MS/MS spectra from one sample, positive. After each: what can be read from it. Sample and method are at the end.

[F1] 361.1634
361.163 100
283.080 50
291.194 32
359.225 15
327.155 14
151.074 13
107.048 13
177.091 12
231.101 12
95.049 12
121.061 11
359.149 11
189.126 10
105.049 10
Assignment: Ion formula probably C20H25O6+. Eluted at 3.0 min.

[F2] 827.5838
425.287 100
211.095 22
426.290 18
237.180 15 C13H26NaO2+
339.213 5
212.098 4
427.285 4
340.212 4
207.071 3
825.964 3
119.087 3
396.127 3
825.334 2
138.986 2
Assignment: Ion formula probably C44H84NaO12+. Eluted at 4.1 min.

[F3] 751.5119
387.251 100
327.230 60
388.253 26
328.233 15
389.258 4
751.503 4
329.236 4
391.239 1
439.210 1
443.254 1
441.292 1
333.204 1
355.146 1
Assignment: Ion formula probably C44H72NaO8+. Eluted at 5.0 min.

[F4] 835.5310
429.262 100
369.239 66
370.241 19
431.263 16
251.027 14
430.265 13
427.245 12
835.538 11 C48H76NaO10+ (precursor)
314.028 9
392.984 9
505.247 9 C27H37O9+
356.975 9
226.947 9
501.153 9
Assignment: Ion formula probably C48H76NaO10+. Eluted at 5.6 min.

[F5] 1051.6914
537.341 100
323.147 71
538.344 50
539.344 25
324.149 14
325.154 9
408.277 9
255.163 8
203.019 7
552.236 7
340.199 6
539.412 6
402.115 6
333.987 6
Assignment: Ion formula probably C56H100NaO16+. This ion alone may not settle the call. Much of the strong signal is not assigned to this ion. Eluted at 5.7 min.

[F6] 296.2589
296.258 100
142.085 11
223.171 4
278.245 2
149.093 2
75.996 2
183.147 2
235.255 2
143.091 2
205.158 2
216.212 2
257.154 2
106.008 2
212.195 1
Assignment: Ion formula probably C18H34NO2+. Eluted at 6.9 min.

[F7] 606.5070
318.240 100
319.243 33
311.254 32 C19H35O3+
309.202 27 C18H29O4+
321.179 26
312.258 14
320.244 8
322.181 7
603.388 5
317.937 4
331.133 4
604.347 4
283.112 3
360.133 3
Assignment: Ion formula probably C37H68NO5+. Eluted at 6.9 min.

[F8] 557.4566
279.233 100 C18H31O2+
280.234 37
557.452 33 C36H61O4+ (precursor)
177.164 18 C13H21+
123.116 16 C9H15+
261.222 15 C18H29O+
135.121 14
209.153 12 C13H21O2+
95.085 11 C7H11+
137.135 11
152.119 11
187.147 11 C14H19+
149.131 11 C11H17+
223.165 10
Assignment: Ion formula probably C36H61O4+. Eluted at 7.5 min.

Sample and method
Species: Cyanobacteria
MS platform: maXis
Preparation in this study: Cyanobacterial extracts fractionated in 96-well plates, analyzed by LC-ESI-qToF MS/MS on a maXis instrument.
Method: LC-ESI-qToF MS/MS, maXis
Project: Cyanobacteria
MassIVE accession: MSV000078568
